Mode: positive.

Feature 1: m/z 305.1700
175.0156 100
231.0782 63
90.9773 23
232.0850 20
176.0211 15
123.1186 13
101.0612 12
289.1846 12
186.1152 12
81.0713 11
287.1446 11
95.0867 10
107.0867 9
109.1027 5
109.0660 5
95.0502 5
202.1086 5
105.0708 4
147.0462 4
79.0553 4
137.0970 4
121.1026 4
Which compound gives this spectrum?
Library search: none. Formula: undetermined. By mass alone: 107.0867 C8H11+, 95.0867 C7H11+. Eluted at 4.0 min.

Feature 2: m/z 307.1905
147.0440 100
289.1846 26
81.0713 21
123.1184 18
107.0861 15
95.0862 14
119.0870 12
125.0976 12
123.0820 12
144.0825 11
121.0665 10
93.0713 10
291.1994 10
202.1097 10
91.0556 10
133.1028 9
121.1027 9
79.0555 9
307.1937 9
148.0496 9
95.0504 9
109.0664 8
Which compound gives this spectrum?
Tentative composition C18H27O4+. Eluted at 3.9 min.

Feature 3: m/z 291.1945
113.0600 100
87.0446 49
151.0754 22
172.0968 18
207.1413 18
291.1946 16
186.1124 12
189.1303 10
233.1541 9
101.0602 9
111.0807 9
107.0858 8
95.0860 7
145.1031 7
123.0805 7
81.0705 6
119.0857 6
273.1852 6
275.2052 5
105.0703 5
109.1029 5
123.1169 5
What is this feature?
Tentative composition C18H27O3+. (p = 0.80). Eluted at 4.0 min.
Fragment ions: 81.0705 C6H9+ | 87.0446 C4H7O2+ | 95.0860 C7H11+ | 101.0602 C5H9O2+ | 105.0703 C8H9+ | 107.0858 C8H11+ | 111.0807 C7H11O+ | 113.0600 C6H9O2+ | 119.0857 C9H11+ | 123.0805 C8H11O+ | 151.0754 C9H11O2+ | 233.1541 C15H21O2+ | 273.1852 C18H25O2+ | 291.1946 precursor

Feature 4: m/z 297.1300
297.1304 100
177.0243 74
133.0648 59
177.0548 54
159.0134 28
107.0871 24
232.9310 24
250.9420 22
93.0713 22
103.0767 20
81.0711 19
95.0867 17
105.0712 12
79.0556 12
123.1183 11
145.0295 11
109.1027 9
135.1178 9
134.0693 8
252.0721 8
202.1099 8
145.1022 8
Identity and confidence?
Tentative composition C13H22NaO6+. This spectrum alone may not be enough to confirm it. Eluted at 3.9 min.

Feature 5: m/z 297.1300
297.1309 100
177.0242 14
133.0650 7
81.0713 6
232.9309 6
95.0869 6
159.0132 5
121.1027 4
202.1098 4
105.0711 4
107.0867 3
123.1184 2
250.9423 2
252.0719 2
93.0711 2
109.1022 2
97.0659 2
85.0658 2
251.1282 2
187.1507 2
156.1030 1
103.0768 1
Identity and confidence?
Tentative composition C13H22NaO6+. This spectrum alone may not be enough to confirm it. Eluted at 4.0 min.

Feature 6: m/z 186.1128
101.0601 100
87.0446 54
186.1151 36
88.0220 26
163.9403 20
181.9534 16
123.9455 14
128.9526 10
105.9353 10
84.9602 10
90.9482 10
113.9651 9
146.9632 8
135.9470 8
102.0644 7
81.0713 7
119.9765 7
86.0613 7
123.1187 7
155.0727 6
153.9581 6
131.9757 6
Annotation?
Tentative composition C9H16NO3+. (p = 0.78). Eluted at 3.9 min.
Fragment ions: 86.0613 C4H8NO+ | 87.0446 C4H7O2+ | 101.0601 C5H9O2+ | 186.1151 precursor

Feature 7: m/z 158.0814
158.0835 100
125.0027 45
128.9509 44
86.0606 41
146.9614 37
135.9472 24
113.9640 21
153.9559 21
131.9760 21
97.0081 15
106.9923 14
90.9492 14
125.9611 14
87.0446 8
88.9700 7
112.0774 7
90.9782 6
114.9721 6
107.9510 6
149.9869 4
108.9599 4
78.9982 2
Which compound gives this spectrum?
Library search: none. Formula: undetermined. Losses from the precursor: CH2O2 to 112.0774. By mass alone: 87.0446 C4H7O2+, 86.0606 C4H8NO+. Eluted at 3.9 min.

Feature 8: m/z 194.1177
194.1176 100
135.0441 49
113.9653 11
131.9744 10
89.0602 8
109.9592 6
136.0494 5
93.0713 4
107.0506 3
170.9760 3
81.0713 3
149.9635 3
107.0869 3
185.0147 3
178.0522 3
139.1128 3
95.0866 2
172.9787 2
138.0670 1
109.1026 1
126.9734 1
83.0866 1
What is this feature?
The ion is C11H16NO2+. A better scan would help confirm this. (p = 0.97). Eluted at 4.1 min.
Fragment ions: 95.0866 C7H11+ | 135.0441 C8H7O2+ | 139.1128 C9H15O+ | 194.1176 precursor

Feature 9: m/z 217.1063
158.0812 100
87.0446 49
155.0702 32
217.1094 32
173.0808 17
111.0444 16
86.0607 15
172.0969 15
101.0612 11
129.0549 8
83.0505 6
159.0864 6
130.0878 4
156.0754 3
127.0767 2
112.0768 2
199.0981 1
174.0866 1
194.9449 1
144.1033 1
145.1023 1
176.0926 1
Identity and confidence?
Tentative composition C10H17O5+. This spectrum alone may not be enough to confirm it. Eluted at 3.8 min.

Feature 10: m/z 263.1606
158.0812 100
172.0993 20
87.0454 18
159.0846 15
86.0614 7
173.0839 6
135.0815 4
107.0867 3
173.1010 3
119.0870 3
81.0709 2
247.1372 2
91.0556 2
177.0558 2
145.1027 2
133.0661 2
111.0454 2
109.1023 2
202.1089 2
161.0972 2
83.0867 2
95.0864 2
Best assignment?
Tentative composition C11H23N2O5+. (p = 0.80). Eluted at 3.8 min.
Structure candidates, most likely first: NCCOCCOCCNC(=O)CCCC(=O)O as [M+H]+ (0.06) | 2-(butanoylamino)-5-ethoxy-5-oxopentanoic acid, CCCC(=O)NC(CCC(=O)OCC)C(=O)O as [M+NH4]+ (0.06) | other (0.88)
Fragment ions: 158.0812 C7H12NO3+ | 172.0993 C11H12N2+•

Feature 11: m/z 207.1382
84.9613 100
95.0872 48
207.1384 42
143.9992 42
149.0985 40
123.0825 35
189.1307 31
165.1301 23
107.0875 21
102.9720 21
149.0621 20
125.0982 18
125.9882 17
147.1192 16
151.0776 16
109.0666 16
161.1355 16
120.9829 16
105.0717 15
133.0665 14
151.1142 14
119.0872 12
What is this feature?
The ion is C13H19O2+. A better scan would help confirm this. Some main peaks are unassigned, so the spectrum may be mixed. Eluted at 3.9 min.

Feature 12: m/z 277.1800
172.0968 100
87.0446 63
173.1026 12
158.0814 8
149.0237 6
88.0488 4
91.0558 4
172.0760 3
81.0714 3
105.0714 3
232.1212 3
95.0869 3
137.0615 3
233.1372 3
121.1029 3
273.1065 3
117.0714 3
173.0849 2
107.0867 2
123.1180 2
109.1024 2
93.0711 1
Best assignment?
Tentative composition C17H25O3+. This spectrum alone may not be enough to confirm it. Some main peaks are unassigned, so the spectrum may be mixed. Eluted at 4.1 min.

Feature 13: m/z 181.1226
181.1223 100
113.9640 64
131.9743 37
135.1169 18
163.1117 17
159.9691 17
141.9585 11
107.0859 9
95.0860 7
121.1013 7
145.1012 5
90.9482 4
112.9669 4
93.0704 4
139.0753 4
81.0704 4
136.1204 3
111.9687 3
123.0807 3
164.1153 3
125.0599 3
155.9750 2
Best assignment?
C11H17O2+; most likely C11H16O2 as [M+H]+. No structure assigned. Eluted at 3.8 min.

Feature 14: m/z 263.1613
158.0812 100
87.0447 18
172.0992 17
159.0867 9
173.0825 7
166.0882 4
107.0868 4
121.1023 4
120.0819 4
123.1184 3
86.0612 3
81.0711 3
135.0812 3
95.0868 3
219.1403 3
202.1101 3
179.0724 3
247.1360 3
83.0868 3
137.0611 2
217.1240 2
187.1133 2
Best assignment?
Tentative composition C11H23N2O5+. (p = 0.80). Eluted at 4.0 min.
Structure candidates, most likely first: NCCOCCOCCNC(=O)CCCC(=O)O as [M+H]+ (0.06) | 2-(butanoylamino)-5-ethoxy-5-oxopentanoic acid, CCCC(=O)NC(CCC(=O)OCC)C(=O)O as [M+NH4]+ (0.06) | other (0.88)
Fragment ions: 87.0447 C4H7O2+ | 107.0868 C8H11+ | 158.0812 C7H12NO3+ | 172.0992 C11H12N2+•

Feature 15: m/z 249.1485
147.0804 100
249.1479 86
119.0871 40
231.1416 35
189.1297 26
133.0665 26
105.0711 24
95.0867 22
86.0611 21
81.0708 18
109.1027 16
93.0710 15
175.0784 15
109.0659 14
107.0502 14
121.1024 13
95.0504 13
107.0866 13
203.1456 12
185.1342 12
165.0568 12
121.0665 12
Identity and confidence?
The ion is C15H21O3+. A better scan would help confirm this. Eluted at 3.8 min.

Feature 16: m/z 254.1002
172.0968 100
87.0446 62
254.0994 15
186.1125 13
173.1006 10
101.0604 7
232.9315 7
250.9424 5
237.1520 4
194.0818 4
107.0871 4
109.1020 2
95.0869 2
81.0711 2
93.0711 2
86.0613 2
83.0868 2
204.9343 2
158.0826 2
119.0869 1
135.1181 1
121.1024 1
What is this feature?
[M+Na]+ of C10H17NO5; best candidate, uncertain: 2-[acetyl(2-acetyloxyethyl)amino]ethyl acetate, CC(=O)OCCN(CCOC(C)=O)C(C)=O. (p = 0.63). Eluted at 3.9 min.
Structure candidates for C10H17NO5 [M+Na]+, most likely first: 2-[acetyl(2-acetyloxyethyl)amino]ethyl acetate, CC(=O)OCCN(CCOC(C)=O)C(C)=O (0.63) | other (0.37)
Fragment ions: 87.0446 C4H7O2+ | 101.0604 C5H9O2+ | 172.0968 C8H14NO3+ | 186.1125 C9H16NO3+ | 194.0818 C10H12NO3+ | 254.0994 precursor

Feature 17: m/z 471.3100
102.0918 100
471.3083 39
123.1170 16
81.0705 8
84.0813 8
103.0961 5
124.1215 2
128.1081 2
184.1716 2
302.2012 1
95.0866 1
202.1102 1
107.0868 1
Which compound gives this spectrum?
Tentative composition C24H43N2O7+. (p = 0.80). Eluted at 3.9 min.
Fragment ions: 81.0705 C6H9+ | 84.0813 C5H10N+ | 102.0918 C5H12NO+ | 471.3083 precursor

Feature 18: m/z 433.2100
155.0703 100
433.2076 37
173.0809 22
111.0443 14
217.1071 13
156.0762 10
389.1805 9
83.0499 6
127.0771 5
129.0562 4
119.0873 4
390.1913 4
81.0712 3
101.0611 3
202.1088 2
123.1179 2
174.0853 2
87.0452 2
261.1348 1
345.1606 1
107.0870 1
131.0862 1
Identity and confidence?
[M+H]+ of C20H32O10; best candidate, uncertain: 1,4,7,14,17,20-hexaoxacyclohexacosane-8,13,21,26-tetrone, O=C1CCCCC(=O)OCCOCCOC(=O)CCCCC(=O)OCCOCCO1. Class: Carboxylic acids and derivatives. (p = 0.66). Eluted at 3.9 min.
Structure candidates for C20H32O10 [M+H]+, most likely first: 1,4,7,14,17,20-hexaoxacyclohexacosane-8,13,21,26-tetrone, O=C1CCCCC(=O)OCCOCCOC(=O)CCCCC(=O)OCCOCCO1 (0.66) | other (0.34)
Fragment ions: 83.0499 C5H7O+ | 111.0443 C6H7O2+ | 155.0703 C8H11O3+ | 173.0809 C8H13O4+ | 217.1071 C10H17O5+ | 389.1805 C18H29O9+ | 433.2076 precursor

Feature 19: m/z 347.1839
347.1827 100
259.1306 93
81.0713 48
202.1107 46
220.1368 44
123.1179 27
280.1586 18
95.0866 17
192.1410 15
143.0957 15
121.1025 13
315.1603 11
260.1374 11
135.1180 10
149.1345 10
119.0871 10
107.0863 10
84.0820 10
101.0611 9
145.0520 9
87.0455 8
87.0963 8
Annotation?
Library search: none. Formula: undetermined. By mass alone: 135.1180 C10H15+, 107.0863 C8H11+, 95.0866 C7H11+. Eluted at 3.9 min.

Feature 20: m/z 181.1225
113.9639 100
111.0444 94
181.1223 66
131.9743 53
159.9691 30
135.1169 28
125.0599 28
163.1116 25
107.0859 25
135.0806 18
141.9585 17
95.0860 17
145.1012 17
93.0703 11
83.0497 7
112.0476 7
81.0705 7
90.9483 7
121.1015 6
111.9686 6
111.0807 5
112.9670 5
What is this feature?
C11H17O2+; most likely C11H16O2 as [M+H]+. No structure assigned. (p = 0.76). Eluted at 4.0 min.
Fragment ions: 81.0705 C6H9+ | 83.0497 C5H7O+ | 93.0703 C7H9+ | 95.0860 C7H11+ | 107.0859 C8H11+ | 111.0444 C6H7O2+ | 111.0807 C7H11O+ | 125.0599 C7H9O2+ | 135.0806 C9H11O+ | 135.1169 C10H15+ | 145.1012 C11H13+ | 163.1116 C11H15O+ | 181.1223 precursor

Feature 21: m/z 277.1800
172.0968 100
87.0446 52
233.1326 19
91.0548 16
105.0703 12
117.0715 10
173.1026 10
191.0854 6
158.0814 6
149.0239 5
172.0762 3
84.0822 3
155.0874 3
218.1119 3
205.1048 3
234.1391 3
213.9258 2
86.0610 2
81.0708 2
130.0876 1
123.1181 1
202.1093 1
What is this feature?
Tentative composition C17H25O3+. This spectrum alone may not be enough to confirm it. Some main peaks are unassigned, so the spectrum may be mixed. Eluted at 3.9 min.

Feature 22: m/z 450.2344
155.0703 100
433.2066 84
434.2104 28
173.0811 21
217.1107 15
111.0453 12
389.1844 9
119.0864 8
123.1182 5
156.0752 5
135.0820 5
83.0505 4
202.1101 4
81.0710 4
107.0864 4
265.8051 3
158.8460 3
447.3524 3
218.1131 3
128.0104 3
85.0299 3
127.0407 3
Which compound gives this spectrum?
Likely 1,4,7,14,17,20-hexaoxacyclohexacosane-8,13,21,26-tetrone, O=C1CCCCC(=O)OCCOCCOC(=O)CCCCC(=O)OCCOCCO1 (C20H32O10, [M+NH4]+). Class: Carboxylic acids and derivatives. (p = 0.72). Eluted at 3.9 min.
Structure candidates for C20H32O10 [M+NH4]+, most likely first: 1,4,7,14,17,20-hexaoxacyclohexacosane-8,13,21,26-tetrone, O=C1CCCCC(=O)OCCOCCOC(=O)CCCCC(=O)OCCOCCO1 (0.72) | other (0.28)
Fragment ions: 111.0453 C6H7O2+ | 119.0864 C9H11+ | 155.0703 C8H11O3+ | 173.0811 C8H13O4+ | 217.1107 C13H15NO2+• | 433.2066 C20H33O10+

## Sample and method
Species: Zea mays
Mass spectrometer: Q-Exactive
Health: healthy
Method: Q-Exactive LC-MS/MS
Project: 3D-Maize I
Keywords: Maize, Metabolomics, LC-MS/MS
